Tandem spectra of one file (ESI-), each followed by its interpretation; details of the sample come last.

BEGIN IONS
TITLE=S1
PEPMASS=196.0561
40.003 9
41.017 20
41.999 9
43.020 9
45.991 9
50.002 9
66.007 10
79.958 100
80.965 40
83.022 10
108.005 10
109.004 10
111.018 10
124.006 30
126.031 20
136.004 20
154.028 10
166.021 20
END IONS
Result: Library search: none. No formula scored well. Low-mass fragments fit 43.020 C2H3O-. Retention time: 4.2 min.

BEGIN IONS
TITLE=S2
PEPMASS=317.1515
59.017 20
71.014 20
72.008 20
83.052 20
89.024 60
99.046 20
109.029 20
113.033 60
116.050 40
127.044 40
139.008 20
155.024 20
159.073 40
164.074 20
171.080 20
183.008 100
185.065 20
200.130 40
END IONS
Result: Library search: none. No formula scored well. Low-mass fragments fit 89.024 C3H5O3-, 71.014 C3H3O2-. Retention time: 4.2 min.

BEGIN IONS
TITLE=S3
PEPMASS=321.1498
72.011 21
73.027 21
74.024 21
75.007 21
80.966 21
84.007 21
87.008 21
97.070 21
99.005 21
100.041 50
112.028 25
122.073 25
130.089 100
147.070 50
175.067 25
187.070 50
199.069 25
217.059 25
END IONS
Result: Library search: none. No formula scored well. Low-mass fragments fit 87.008 C3H3O3-, 74.024 C2H4NO2-. Retention time: 4.3 min.

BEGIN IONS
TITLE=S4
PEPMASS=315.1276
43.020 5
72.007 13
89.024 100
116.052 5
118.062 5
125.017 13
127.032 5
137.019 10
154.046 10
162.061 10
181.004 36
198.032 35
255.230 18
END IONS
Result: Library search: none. No formula scored well. Low-mass fragments fit 116.052 C8H6N-, 89.024 C3H5O3-, 43.020 C2H3O-. Retention time: 4.2 min.

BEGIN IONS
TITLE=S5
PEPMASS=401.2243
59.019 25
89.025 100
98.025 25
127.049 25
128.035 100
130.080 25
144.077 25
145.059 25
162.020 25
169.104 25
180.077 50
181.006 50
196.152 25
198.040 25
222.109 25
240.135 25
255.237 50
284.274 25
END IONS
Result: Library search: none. No formula scored well. Low-mass fragments fit 169.104 C13H13-, 89.025 C3H5O3-. Retention time: 4.2 min.

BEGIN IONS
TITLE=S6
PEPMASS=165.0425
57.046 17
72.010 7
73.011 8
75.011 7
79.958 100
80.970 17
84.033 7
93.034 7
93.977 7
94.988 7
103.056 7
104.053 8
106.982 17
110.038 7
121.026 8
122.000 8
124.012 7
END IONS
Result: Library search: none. No formula scored well. Low-mass fragments fit 72.010 C2H2NO2-, 57.046 C2H5N2-. Retention time: 4.3 min.

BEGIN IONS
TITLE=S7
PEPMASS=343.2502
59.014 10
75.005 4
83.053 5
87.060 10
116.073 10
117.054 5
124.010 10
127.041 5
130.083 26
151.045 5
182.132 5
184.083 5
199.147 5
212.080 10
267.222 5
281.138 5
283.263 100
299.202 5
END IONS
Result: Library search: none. No formula scored well. Low-mass fragments fit 116.073 C5H10NO2-, 59.014 C2H3O2-. Retention time: 4.3 min.

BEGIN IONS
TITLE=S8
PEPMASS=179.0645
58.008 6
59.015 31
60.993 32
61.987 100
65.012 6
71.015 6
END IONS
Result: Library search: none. No formula scored well. Retention time: 4.3 min.

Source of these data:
Organism: Haliotis discus hannai
MS platform: ABI Sciex 5600 TripleTOF
Preparation in this study: Hepatopancreas of three pooled abalones ground in liquid nitrogen, extracted with methanol:acetonitrile:water 2:2:1, dried and reconstituted; HILIC UHPLC (BEH Amide) on TripleTOF 6600, positive and negative mode.
Treatment: 31 °C acute heat for 3 hours
Acclimation: 30 °C for 62 days
Material: hepatopancreas
Method: negative ion mode, HILIC
This injection: chromatography: HILIC; Acquity UPLC BEH Amide (100 x 2.1mm, 1.7µm)
Study: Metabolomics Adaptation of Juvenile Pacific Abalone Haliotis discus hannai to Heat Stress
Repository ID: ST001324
